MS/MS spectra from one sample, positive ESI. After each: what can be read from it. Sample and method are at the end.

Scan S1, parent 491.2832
70.0640; 76 [C4H8N+]
72.0790; 4
86.0955; 24 [C5H12N+]
116.0694; 5 [C5H10NO2+]
126.0539; 4 [C6H8NO2+]
136.0751; 25 [C8H10NO+]
183.1482; 21 [C10H19N2O+]
211.1438; 29 [C11H19N2O2+]
215.1386; 12 [C10H19N2O3+]
229.1540; 100 [C11H21N2O3+]
263.1385; 15 [C14H19N2O3+]
389.2095; 4
437.7355; 37
Assignment: Tentative composition C25H39N4O6+. RT 5.3 min.

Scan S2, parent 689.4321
70.0642; 15 [C4H8N+]
110.0708; 35 [C5H8N3+]
116.0704; 3
138.0662; 5 [C6H8N3O+]
183.1493; 21 [C10H19N2O+]
211.1443; 15 [C11H19N2O2+]
217.1333; 4
223.1555; 58
229.1548; 100 [C11H21N2O3+]
249.0989; 8
251.1503; 32
342.2399; 3
687.3824; 8
689.4357; 79 [C34H57N8O7+ precursor]
Assignment: Tentatively CC(C)CC(NC(=O)C1CCCN1C(=O)C(CC(C)C)NC(=O)C1CCCN1C(=O)C(CC(C)C)NC(=O)C(N)Cc1cnc[nH]1)C(=O)O or a related isomer (C34H56N8O7, [M+H]+). RT 5.4 min.
Candidates for C34H56N8O7 [M+H]+, with the chance of each: 0.31 CC(C)CC(NC(=O)C1CCCN1C(=O)C(CC(C)C)NC(=O)C1CCCN1C(=O)C(CC(C)C)NC(=O)C(N)Cc1cnc[nH]1)C(=O)O | 0.04 CC(C)CC(N)C(=O)NC(Cc1cnc[nH]1)C(=O)NC(CC(C)C)C(=O)N1CCCC1C(=O)NC(CC(C)C)C(=O)N1CCCC1C(=O)O | 0.65 something else

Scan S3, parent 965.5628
70.0642; 7 [C4H8N+]
183.1489; 15 [C10H19N2O+]
211.1440; 22 [C11H19N2O2+]
215.1388; 11 [C10H19N2O3+]
308.1969; 19
391.2350; 6
409.2448; 11
421.2809; 8
522.3300; 7
537.3038; 11
541.2991; 6
620.3417; 7
638.3523; 16
650.3885; 9
733.4263; 7
751.4370; 15
852.4841; 14
965.5679; 100 [C45H77N10O13+ precursor]
Assignment: Tentatively CCC(C)C(N)C(=O)N1CCCC1C(=O)N1CCCC1C(=O)NC(CC(C)C)C(=O)NC(C(=O)NC(CCC(N)=O)C(=O)NC(C(=O)N1CCCC1C(=O)NC(C(=O)O)C(C)C)C(C)O)C(C)O or a related isomer (C45H76N10O13, [M+H]+). RT 5.4 min.
Candidates for C45H76N10O13 [M+H]+, with the chance of each: 0.51 CCC(C)C(N)C(=O)N1CCCC1C(=O)N1CCCC1C(=O)NC(CC(C)C)C(=O)NC(C(=O)NC(CCC(N)=O)C(=O)NC(C(=O)N1CCCC1C(=O)NC(C(=O)O)C(C)C)C(C)O)C(C)O | 0.49 something else

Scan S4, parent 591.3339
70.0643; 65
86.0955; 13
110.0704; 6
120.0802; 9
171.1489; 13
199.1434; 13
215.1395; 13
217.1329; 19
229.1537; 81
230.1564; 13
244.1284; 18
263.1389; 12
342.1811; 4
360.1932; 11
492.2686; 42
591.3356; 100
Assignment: Fragments with one fitting formula: 86.0955 C5H12N+, 70.0643 C4H8N+. Possible markers: 86.0955 (leucine or isoleucine immonium), 70.0643 (proline immonium). RT 5.4 min.

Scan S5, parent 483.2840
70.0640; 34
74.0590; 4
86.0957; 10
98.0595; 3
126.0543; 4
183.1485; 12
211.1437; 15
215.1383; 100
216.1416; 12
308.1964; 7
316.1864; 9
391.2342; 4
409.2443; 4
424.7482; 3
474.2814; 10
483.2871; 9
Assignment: Fragments with one fitting formula: 86.0957 C5H12N+, 70.0640 C4H8N+. Possible markers: 70.0640 (proline immonium). RT 5.5 min.

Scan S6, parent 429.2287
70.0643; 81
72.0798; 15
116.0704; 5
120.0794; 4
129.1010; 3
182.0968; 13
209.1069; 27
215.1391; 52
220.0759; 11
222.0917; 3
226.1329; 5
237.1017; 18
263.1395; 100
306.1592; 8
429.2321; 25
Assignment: Fragments with one fitting formula: 116.0704 C5H10NO2+, 72.0798 C4H10N+, 70.0643 C4H8N+. Possible markers: 70.0643 (proline immonium). Formula candidates: C26H29N4O2+ (100% of fragment height). RT 5.5 min.

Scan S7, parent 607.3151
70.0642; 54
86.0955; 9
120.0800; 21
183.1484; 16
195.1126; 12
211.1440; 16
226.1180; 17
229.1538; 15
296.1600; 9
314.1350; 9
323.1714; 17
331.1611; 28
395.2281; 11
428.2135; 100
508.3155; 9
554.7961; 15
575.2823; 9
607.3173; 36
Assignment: Fragments with one fitting formula: 86.0955 C5H12N+, 70.0642 C4H8N+. Possible markers: 70.0642 (proline immonium). RT 5.7 min.

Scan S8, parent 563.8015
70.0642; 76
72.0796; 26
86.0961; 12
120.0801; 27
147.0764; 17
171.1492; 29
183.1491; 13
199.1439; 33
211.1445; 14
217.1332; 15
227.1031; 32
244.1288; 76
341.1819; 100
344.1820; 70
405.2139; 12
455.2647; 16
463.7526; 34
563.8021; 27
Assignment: Fragments with one fitting formula: 86.0961 C5H12N+, 72.0796 C4H10N+, 70.0642 C4H8N+. Possible markers: 70.0642 (proline immonium). RT 5.8 min.

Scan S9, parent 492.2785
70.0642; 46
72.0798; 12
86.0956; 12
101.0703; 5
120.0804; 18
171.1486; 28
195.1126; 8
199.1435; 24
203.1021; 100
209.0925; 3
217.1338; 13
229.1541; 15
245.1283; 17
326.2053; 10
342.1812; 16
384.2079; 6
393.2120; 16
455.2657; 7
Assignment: Fragments with one fitting formula: 86.0956 C5H12N+, 72.0798 C4H10N+, 70.0642 C4H8N+. Possible markers: 70.0642 (proline immonium). RT 5.9 min.

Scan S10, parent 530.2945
70.0641; 57 [C4H8N+]
86.0956; 20 [C5H12N+]
120.0797; 13 [C8H10N+]
127.0862; 45 [C6H11N2O+]
132.1017; 7 [C6H14NO2+]
155.0808; 43 [C7H11N2O2+]
169.0954; 5
186.1236; 20 [C8H16N3O2+]
214.1176; 13 [C9H16N3O3+]
219.1335; 15 [C9H19N2O4+]
229.1544; 100 [C11H21N2O3+]
245.1199; 6
284.1243; 18 [C12H18N3O5+]
302.1501; 9 [C16H20N3O3+]
530.2959; 48 [C27H40N5O6+ precursor]
Assignment: Tentatively CCC(C)C(NC(=O)C1CCCN1C(=O)C(Cc1ccccc1)NC(=O)C1CCCN1C(=O)CN)C(=O)O or a related isomer (C27H39N5O6, [M+H]+). RT 5.9 min.
Candidates for C27H39N5O6 [M+H]+, with the chance of each: 0.41 CCC(C)C(NC(=O)C1CCCN1C(=O)C(Cc1ccccc1)NC(=O)C1CCCN1C(=O)CN)C(=O)O | 0.18 CC(C)CC(NC(=O)C1CCCN1C(=O)C(Cc1ccccc1)NC(=O)C1CCCN1C(=O)CN)C(=O)O | 0.41 something else

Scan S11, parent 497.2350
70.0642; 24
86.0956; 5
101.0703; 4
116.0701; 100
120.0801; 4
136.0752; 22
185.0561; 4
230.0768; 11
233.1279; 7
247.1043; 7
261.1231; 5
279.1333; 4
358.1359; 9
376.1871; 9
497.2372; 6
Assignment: Fragments with one fitting formula: 116.0701 C5H10NO2+, 86.0956 C5H12N+, 70.0642 C4H8N+. Possible markers: 70.0642 (proline immonium). RT 6.0 min.

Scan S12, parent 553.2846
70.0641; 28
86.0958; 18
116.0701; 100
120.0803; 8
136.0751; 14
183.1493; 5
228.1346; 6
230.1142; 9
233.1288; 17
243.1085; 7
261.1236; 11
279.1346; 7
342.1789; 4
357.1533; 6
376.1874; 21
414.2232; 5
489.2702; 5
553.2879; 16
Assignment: Fragments with one fitting formula: 116.0701 C5H10NO2+, 86.0958 C5H12N+, 70.0641 C4H8N+. Possible markers: 86.0958 (leucine or isoleucine immonium), 70.0641 (proline immonium). RT 6.1 min.

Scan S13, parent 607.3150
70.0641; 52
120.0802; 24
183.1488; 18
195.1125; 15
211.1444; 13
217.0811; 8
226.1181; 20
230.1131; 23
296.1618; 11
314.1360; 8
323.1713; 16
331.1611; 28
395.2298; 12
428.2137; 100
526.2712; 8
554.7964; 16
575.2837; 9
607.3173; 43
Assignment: Fragments with one fitting formula: 70.0641 C4H8N+. Possible markers: 70.0641 (proline immonium). RT 6.1 min.

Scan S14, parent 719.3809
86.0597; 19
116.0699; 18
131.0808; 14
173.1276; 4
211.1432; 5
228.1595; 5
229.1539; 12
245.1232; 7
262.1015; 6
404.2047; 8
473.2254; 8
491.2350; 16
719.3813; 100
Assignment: Fragments with one fitting formula: 116.0699 C5H10NO2+, 86.0597 C4H8NO+. RT 6.1 min.

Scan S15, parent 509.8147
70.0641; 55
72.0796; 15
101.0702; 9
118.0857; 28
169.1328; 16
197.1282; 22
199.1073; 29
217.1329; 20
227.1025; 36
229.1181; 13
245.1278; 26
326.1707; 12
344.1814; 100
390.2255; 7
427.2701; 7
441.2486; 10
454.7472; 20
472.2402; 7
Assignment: Fragments with one fitting formula: 118.0857 C5H12NO2+, 101.0702 C4H9N2O+, 72.0796 C4H10N+, 70.0641 C4H8N+. Possible markers: 70.0641 (proline immonium). RT 6.2 min.

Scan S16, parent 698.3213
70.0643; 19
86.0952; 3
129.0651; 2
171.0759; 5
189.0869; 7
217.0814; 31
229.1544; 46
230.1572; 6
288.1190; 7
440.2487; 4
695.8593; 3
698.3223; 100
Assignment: Fragments with one fitting formula: 86.0952 C5H12N+, 70.0643 C4H8N+. Possible markers: 70.0643 (proline immonium). RT 6.2 min.

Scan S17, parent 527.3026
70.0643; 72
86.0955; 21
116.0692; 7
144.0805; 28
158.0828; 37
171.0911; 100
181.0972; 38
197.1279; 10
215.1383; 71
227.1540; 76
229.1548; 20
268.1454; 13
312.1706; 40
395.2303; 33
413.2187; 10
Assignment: Fragments with one fitting formula: 116.0692 C5H10NO2+, 86.0955 C5H12N+, 70.0643 C4H8N+. Possible markers: 86.0955 (leucine or isoleucine immonium), 70.0643 (proline immonium). RT 6.3 min.

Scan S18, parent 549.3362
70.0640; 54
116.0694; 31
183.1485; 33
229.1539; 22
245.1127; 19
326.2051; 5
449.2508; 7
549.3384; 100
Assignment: Fragments with one fitting formula: 116.0694 C5H10NO2+, 70.0640 C4H8N+. Possible markers: 70.0640 (proline immonium). RT 6.4 min.

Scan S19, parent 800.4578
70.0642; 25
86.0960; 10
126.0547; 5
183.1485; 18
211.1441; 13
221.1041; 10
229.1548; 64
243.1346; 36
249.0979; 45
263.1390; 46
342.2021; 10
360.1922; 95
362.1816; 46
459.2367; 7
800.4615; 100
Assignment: Fragments with one fitting formula: 86.0960 C5H12N+, 70.0642 C4H8N+. Possible markers: 70.0642 (proline immonium). RT 6.5 min.

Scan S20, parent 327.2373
70.0639; 13 [C4H8N+]
93.0688; 5 [C7H9+]
112.0859; 6 [C5H10N3+]
116.0696; 15 [C5H10NO2+]
158.0920; 15 [C6H12N3O2+]
282.1024; 50
327.2383; 100 [C16H31N4O3+ precursor]
Assignment: Likely formula C16H30N4O3 ([M+H]+, ion C16H31N4O3+). RT 6.5 min.

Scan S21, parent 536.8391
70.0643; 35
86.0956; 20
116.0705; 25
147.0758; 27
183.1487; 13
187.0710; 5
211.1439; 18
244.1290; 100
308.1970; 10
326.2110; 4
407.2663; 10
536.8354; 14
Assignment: Fragments with one fitting formula: 116.0705 C5H10NO2+, 86.0956 C5H12N+, 70.0643 C4H8N+. Possible markers: 86.0956 (leucine or isoleucine immonium), 70.0643 (proline immonium). RT 6.8 min.

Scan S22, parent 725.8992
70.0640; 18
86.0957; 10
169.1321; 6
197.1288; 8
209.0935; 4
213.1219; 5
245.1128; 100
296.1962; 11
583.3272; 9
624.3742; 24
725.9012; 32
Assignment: Fragments with one fitting formula: 86.0957 C5H12N+, 70.0640 C4H8N+. Possible markers: 70.0640 (proline immonium). RT 6.8 min.

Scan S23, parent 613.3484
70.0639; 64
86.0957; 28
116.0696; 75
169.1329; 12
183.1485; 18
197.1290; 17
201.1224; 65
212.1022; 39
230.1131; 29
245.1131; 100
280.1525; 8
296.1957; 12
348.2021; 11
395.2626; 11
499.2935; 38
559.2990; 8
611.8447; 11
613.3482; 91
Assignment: Fragments with one fitting formula: 116.0696 C5H10NO2+, 86.0957 C5H12N+, 70.0639 C4H8N+. Possible markers: 86.0957 (leucine or isoleucine immonium), 70.0639 (proline immonium). RT 6.9 min.

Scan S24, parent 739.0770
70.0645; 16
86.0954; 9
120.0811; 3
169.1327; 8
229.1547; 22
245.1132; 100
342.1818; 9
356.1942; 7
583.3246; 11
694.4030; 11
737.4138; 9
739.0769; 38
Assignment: Fragments with one fitting formula: 86.0954 C5H12N+, 70.0645 C4H8N+. Possible markers: 70.0645 (proline immonium). RT 7.4 min.

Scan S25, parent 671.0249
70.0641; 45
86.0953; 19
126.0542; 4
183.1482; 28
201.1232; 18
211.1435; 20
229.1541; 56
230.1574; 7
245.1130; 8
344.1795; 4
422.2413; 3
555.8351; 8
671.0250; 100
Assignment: Fragments with one fitting formula: 86.0953 C5H12N+, 70.0641 C4H8N+. Possible markers: 86.0953 (leucine or isoleucine immonium), 70.0641 (proline immonium). RT 7.5 min.

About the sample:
Source: Burkholderia dolosa
Instrument: impact II
Strain: AU0645
Treatment: untreated control
Extract: solid-phase extraction
Time: 24 h
Medium: LB
Dataset: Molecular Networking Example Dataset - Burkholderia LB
